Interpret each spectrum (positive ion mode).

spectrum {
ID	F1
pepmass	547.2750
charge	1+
117.9896 ... 57 (C4HNNaO2+),
206.0436 ... 119 (C8H9NNaO4+),
233.9213 ... 60,
397.8098 ... 58,
403.7780 ... 56,
497.2391 ... 171,
515.2508 ... 110 (C29H36N2NaO5+ (loss of CH4O)),
529.2676 ... 354 (C30H38N2NaO5+ (loss of H2O)),
547.2785 ... 999 (C30H40N2NaO6+ precursor)
}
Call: Best ion formula, uncertain: C30H40N2NaO6+. This ion alone may not settle the call. Estimated probability 0.70. It comes off at 6.6 min.

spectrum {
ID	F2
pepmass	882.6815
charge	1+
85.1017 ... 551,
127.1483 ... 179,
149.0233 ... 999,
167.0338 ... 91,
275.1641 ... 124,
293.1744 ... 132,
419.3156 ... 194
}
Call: Fragments with one fitting formula: 127.1483 C9H19+, 85.1017 C6H13+. Formula: undetermined. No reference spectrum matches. It comes off at 6.5 min.

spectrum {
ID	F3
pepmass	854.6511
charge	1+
85.1017 ... 515 (C6H13+),
127.1483 ... 121 (C9H19+),
149.0233 ... 999 (C8H5O3+),
167.0339 ... 64 (C8H7O4+),
275.1642 ... 75 (C17H23O3+),
293.1750 ... 82 (C17H25O4+),
419.3159 ... 70 (C26H43O4+)
}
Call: [2M+NH4]+ of C26H42O4; a weak lead is Diisononyl phthalate, CC(C)CCCCCCOC(=O)c1ccccc1C(=O)OCCCCCCC(C)C or something close to it. Class: Benzene and substituted derivatives. This ion alone may not settle the call. Estimated probability 0.56. It comes off at 6.4 min.

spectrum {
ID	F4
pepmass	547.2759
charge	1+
76.0570 ... 39,
206.0433 ... 76 (C8H9NNaO4+),
293.7092 ... 50,
403.8769 ... 52,
433.2410 ... 41,
471.2255 ... 70 (C27H32N2NaO4+ (loss of C3H8O2)),
497.2423 ... 218,
515.2549 ... 123 (C29H36N2NaO5+ (loss of CH4O)),
529.2657 ... 372 (C30H38N2NaO5+ (loss of H2O)),
547.2779 ... 999 (C30H40N2NaO6+ precursor)
}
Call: Ion C30H40N2NaO6+, likely [M+Na]+ of C30H40N2O6; structure open. Class: Prenol lipids. This ion alone may not settle the call. Estimated probability 0.79. It comes off at 6.5 min.

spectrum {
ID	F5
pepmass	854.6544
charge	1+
85.1018 ... 580 (C6H13+),
127.1481 ... 102 (C9H19+),
149.0233 ... 999 (C8H5O3+),
167.0334 ... 95 (C8H7O4+),
275.1621 ... 86,
293.1746 ... 67 (C17H25O4+),
419.3134 ... 67
}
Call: [2M+NH4]+ of C26H42O4; a weak lead is Diisononyl phthalate, CC(C)CCCCCCOC(=O)c1ccccc1C(=O)OCCCCCCC(C)C or something close to it. This ion alone may not settle the call. Estimated probability 0.54. It comes off at 6.4 min.

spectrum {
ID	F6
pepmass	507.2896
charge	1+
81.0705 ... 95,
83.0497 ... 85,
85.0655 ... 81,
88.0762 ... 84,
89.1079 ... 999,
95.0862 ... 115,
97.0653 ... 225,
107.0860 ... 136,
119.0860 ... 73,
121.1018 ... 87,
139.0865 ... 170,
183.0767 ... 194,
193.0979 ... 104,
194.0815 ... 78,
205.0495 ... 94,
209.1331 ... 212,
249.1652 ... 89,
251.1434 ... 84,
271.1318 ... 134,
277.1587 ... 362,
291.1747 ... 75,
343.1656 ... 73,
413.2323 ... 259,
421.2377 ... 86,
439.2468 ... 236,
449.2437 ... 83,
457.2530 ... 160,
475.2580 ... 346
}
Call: Fragments with one fitting formula: 121.1018 C9H13+, 119.0860 C9H11+, 107.0860 C8H11+, 97.0653 C6H9O+, 95.0862 C7H11+, 89.1079 C4H13N2+, 88.0762 C4H10NO+, 85.0655 C5H9O+, 83.0497 C5H7O+, 81.0705 C6H9+. Formula: undetermined. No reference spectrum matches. It comes off at 6.3 min.

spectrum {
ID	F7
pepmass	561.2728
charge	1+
122.0602 ... 175 (C7H8NO+),
139.0866 ... 594 (C7H11N2O+),
140.0706 ... 244 (C7H10NO2+),
164.0706 ... 457 (C9H10NO2+),
181.0973 ... 469 (C9H13N2O2+),
182.0810 ... 154 (C9H12NO3+),
183.0764 ... 854 (C8H11N2O3+),
193.0973 ... 421 (C10H13N2O2+),
194.0811 ... 196 (C10H12NO3+),
209.1323 ... 620 (C16H17+),
223.1479 ... 126 (C17H19+),
249.1633 ... 304 (C19H21+),
251.1431 ... 235 (C18H19O+),
275.1432 ... 177 (C20H19O+),
277.1585 ... 999 (C20H21O+),
291.1745 ... 218 (C21H23O+),
295.1690 ... 138 (C20H23O2+),
301.1579 ... 161,
319.1696 ... 161 (C22H23O2+),
439.2378 ... 217,
440.2207 ... 131 (C23H35ClNO5+ (loss of C7H7NO)),
449.2443 ... 260,
457.2488 ... 367,
475.2591 ... 659,
493.2718 ... 151,
507.2863 ... 149 (C30H39N2O5+ (loss of H3ClO)),
543.2621 ... 259 (C30H40ClN2O5+ (loss of H2O)),
561.2728 ... 423 (C30H42ClN2O6+ precursor)
}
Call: Ion C30H42ClN2O6+, likely [M+H]+ of C30H41ClN2O6; structure open. This ion alone may not settle the call. Estimated probability 0.84. It comes off at 6.4 min.

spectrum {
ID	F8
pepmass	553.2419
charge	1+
88.9997 ... 41 (C4H2NaO+),
126.9208 ... 42,
274.1617 ... 46 (C11H25NNaO5+),
402.2351 ... 320,
458.2602 ... 76,
490.2851 ... 140,
499.2588 ... 326,
508.2991 ... 80,
517.2675 ... 999 (C29H38N2NaO5+ (loss of HCl)),
553.2395 ... 186 (C29H39ClN2NaO5+ precursor)
}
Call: Ion C29H39ClN2NaO5+, likely [M+Na]+ of C29H39ClN2O5; structure open. This ion alone may not settle the call. Estimated probability 0.80. It comes off at 6.6 min.

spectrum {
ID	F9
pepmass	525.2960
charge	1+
97.0764 ... 140 (C5H9N2+),
122.0602 ... 290 (C7H8NO+),
139.0865 ... 795 (C7H11N2O+),
140.0705 ... 333 (C7H10NO2+),
157.0975 ... 142 (C7H13N2O2+),
164.0705 ... 485 (C9H10NO2+),
181.0975 ... 428 (C9H13N2O2+),
182.0810 ... 156 (C9H12NO3+),
183.0764 ... 999 (C8H11N2O3+),
184.0605 ... 134 (C8H10NO4+),
193.0974 ... 347 (C10H13N2O2+),
194.0812 ... 222 (C10H12NO3+),
209.1323 ... 461 (C16H17+),
223.1481 ... 150 (C17H19+),
249.1635 ... 207 (C19H21+),
251.1428 ... 253 (C18H19O+),
275.1431 ... 149 (C20H19O+),
277.1585 ... 790 (C20H21O+),
291.1737 ... 220 (C21H23O+),
295.1689 ... 165 (C20H23O2+),
319.1696 ... 179 (C22H23O2+),
431.2318 ... 174 (C27H31N2O3+ (loss of C3H10O3)),
439.2382 ... 159 (C29H31N2O2+ (loss of CH10O4)),
449.2433 ... 201 (C27H33N2O4+ (loss of C3H8O2)),
457.2481 ... 348 (C29H33N2O3+ (loss of CH8O3)),
475.2591 ... 729 (C29H35N2O4+ (loss of CH6O2)),
493.2694 ... 542 (C29H37N2O5+ (loss of CH4O)),
525.2953 ... 145 (C30H41N2O6+ precursor)
}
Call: Ion C30H41N2O6+, likely [M+H]+ of C30H40N2O6; structure open. Estimated probability 0.85. It comes off at 6.4 min.
Ranked candidates for C30H40N2O6 [M+H]+: 11% Ikarugamycin epoxide, COC(C)C1C(C)CC2C3CC4C=CC(=O)C5=C(O)C(CCCNC(=O)C=CCC4C2C2OC2C31)NC5=O; 8% COC(C)C1C(C)CC2C3CC4C=CC(=O)C56CC(CCNC(=O)C=CCC4C3C3OC3C21)C(NC5=O)O6; 5% COC(C)C1C(C)CC2C3CC4C=CC(=O)C5=C(O)C(CCCNC(=O)C=CCC4C3C3OC3C21)NC5=O (in silico); 76% something else

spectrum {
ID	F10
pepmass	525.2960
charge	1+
122.0602 ... 299 (C7H8NO+),
133.1013 ... 174 (C10H13+),
139.0866 ... 875 (C7H11N2O+),
140.0705 ... 407 (C7H10NO2+),
157.0974 ... 160 (C7H13N2O2+),
164.0706 ... 474 (C9H10NO2+),
181.0975 ... 446 (C9H13N2O2+),
182.0811 ... 178 (C9H12NO3+),
183.0765 ... 999 (C8H11N2O3+),
193.0973 ... 347 (C10H13N2O2+),
194.0813 ... 235 (C10H12NO3+),
209.1324 ... 545 (C16H17+),
223.1480 ... 163 (C17H19+),
249.1636 ... 214 (C19H21+),
251.1430 ... 251 (C18H19O+),
275.1429 ... 159 (C20H19O+),
277.1584 ... 812 (C20H21O+),
291.1741 ... 215 (C21H23O+),
295.1700 ... 165 (C20H23O2+),
319.1694 ... 206 (C22H23O2+),
431.2312 ... 173 (C24H33NO6+•),
439.2373 ... 162 (C29H31N2O2+ (loss of CH10O4)),
449.2437 ... 209 (C27H33N2O4+ (loss of C3H8O2)),
457.2488 ... 413 (C29H33N2O3+ (loss of CH8O3)),
475.2589 ... 816 (C29H35N2O4+ (loss of CH6O2)),
493.2690 ... 535 (C29H37N2O5+ (loss of CH4O)),
507.2854 ... 199 (C30H39N2O5+ (loss of H2O)),
525.2932 ... 160 (C30H41N2O6+ precursor)
}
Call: Ion C30H41N2O6+, likely [M+H]+ of C30H40N2O6; structure open. Estimated probability 0.85. It comes off at 6.5 min.
Ranked candidates for C30H40N2O6 [M+H]+: 11% Ikarugamycin epoxide, COC(C)C1C(C)CC2C3CC4C=CC(=O)C5=C(O)C(CCCNC(=O)C=CCC4C2C2OC2C31)NC5=O; 8% COC(C)C1C(C)CC2C3CC4C=CC(=O)C56CC(CCNC(=O)C=CCC4C3C3OC3C21)C(NC5=O)O6; 5% COC(C)C1C(C)CC2C3CC4C=CC(=O)C5=C(O)C(CCCNC(=O)C=CCC4C3C3OC3C21)NC5=O (in silico); 76% something else

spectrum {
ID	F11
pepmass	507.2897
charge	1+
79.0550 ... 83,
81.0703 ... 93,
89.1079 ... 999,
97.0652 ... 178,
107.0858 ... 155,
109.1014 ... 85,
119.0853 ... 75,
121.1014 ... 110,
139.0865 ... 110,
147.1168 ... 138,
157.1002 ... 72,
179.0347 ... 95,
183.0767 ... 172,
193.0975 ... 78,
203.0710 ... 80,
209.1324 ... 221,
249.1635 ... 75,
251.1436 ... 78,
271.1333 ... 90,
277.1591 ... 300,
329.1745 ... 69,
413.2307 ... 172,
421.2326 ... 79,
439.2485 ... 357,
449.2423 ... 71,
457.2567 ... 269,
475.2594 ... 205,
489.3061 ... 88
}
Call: Fragments with one fitting formula: 147.1168 C11H15+, 121.1014 C9H13+, 119.0853 C9H11+, 109.1014 C8H13+, 107.0858 C8H11+, 97.0652 C6H9O+, 89.1079 C4H13N2+, 81.0703 C6H9+, 79.0550 C6H7+. Formula: undetermined. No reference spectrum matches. It comes off at 6.4 min.

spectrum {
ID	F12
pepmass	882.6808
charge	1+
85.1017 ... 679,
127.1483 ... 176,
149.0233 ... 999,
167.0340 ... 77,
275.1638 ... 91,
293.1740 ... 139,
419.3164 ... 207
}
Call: Fragments with one fitting formula: 127.1483 C9H19+, 85.1017 C6H13+. Formula: undetermined. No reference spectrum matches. It comes off at 6.4 min.

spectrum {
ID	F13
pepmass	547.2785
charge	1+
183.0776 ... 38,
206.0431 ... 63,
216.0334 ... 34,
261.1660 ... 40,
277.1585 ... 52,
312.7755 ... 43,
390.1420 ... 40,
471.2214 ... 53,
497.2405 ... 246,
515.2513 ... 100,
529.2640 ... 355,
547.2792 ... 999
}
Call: Best ion formula, uncertain: C30H40N2NaO6+. This ion alone may not settle the call. It comes off at 6.5 min.

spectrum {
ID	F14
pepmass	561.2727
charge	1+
122.0602 ... 201 (C7H8NO+),
139.0865 ... 670 (C7H11N2O+),
140.0705 ... 252 (C7H10NO2+),
164.0704 ... 443 (C9H10NO2+),
181.0974 ... 420 (C9H13N2O2+),
183.0765 ... 821 (C8H11N2O3+),
193.0972 ... 367 (C10H13N2O2+),
194.0810 ... 213 (C10H12NO3+),
209.1325 ... 492 (C16H17+),
249.1637 ... 323 (C19H21+),
251.1423 ... 173,
259.1490 ... 141 (C20H19+),
266.9583 ... 259,
267.9621 ... 130,
275.1424 ... 156,
277.1586 ... 999 (C20H21O+),
291.1736 ... 198,
295.1688 ... 128,
301.1587 ... 134 (C22H21O+),
319.1690 ... 209,
439.2376 ... 189,
449.2436 ... 163,
457.2487 ... 362,
475.2591 ... 840,
493.2748 ... 268,
511.2378 ... 126 (C29H36ClN2O4+ (loss of CH6O2)),
529.2460 ... 325 (C29H38ClN2O5+ (loss of CH4O)),
561.2682 ... 220 (C30H42ClN2O6+ precursor)
}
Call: Ion C30H42ClN2O6+, likely [M+H]+ of C30H41ClN2O6; structure open. This ion alone may not settle the call. Estimated probability 0.84. It comes off at 6.5 min.

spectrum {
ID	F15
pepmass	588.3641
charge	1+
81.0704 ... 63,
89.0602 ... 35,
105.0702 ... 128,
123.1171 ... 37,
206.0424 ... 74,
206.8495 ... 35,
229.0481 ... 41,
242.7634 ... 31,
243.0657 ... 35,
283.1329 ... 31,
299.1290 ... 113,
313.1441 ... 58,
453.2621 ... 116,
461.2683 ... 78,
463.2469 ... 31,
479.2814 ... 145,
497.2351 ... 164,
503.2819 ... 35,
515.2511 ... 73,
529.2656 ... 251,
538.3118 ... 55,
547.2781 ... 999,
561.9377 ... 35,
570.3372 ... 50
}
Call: Fragments with one fitting formula: 105.0702 C8H9+, 81.0704 C6H9+. Formula: undetermined. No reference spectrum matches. It comes off at 6.6 min.

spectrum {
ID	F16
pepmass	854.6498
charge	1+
85.1017 ... 488 (C6H13+),
127.1482 ... 140 (C9H19+),
149.0233 ... 999 (C8H5O3+),
167.0337 ... 64 (C8H7O4+),
275.1637 ... 75 (C17H23O3+),
293.1743 ... 83 (C17H25O4+),
419.3153 ... 73 (C26H43O4+)
}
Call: Ion C52H88NO8+, likely [2M+NH4]+ of C26H42O4; structure open. This ion alone may not settle the call. Estimated probability 0.78. It comes off at 6.5 min.

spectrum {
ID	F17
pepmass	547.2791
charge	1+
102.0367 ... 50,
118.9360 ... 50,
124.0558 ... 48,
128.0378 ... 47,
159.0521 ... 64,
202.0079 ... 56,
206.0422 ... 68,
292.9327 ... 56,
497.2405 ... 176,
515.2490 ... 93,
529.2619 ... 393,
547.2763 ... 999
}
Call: Best ion formula, uncertain: C30H40N2NaO6+. This ion alone may not settle the call. It comes off at 6.6 min.

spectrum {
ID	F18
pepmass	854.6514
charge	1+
85.1017 ... 486 (C6H13+),
127.1483 ... 102 (C9H19+),
149.0233 ... 999 (C8H5O3+),
167.0336 ... 51 (C8H7O4+),
275.1641 ... 74 (C17H23O3+),
293.1750 ... 62 (C17H25O4+),
419.3158 ... 66 (C26H43O4+)
}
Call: Ion C52H88NO8+, likely [2M+NH4]+ of C26H42O4; structure open. This ion alone may not settle the call. Estimated probability 0.75. It comes off at 6.6 min.

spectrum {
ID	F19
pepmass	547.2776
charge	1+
98.1340 ... 18,
138.8803 ... 18,
206.0427 ... 67 (C8H9NNaO4+),
225.8202 ... 19,
266.1229 ... 21,
295.1367 ... 21,
471.2227 ... 44,
497.2421 ... 223,
511.2567 ... 29,
515.2500 ... 103 (C29H36N2NaO5+ (loss of CH4O)),
529.2672 ... 301 (C30H38N2NaO5+ (loss of H2O)),
547.2780 ... 999 (C30H40N2NaO6+ precursor)
}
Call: Ion C30H40N2NaO6+, likely [M+Na]+ of C30H40N2O6; structure open. This ion alone may not settle the call. Estimated probability 0.79. It comes off at 6.4 min.

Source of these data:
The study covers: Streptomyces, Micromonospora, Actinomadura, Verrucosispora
Instrument: Q Exactive
Method: Q Exactive, C18, positive mode
Extract: ethyl acetate
Material: bacterial culture crude extract
Strain: PTE-065
Time: 7 days
Medium: medium A1
Study: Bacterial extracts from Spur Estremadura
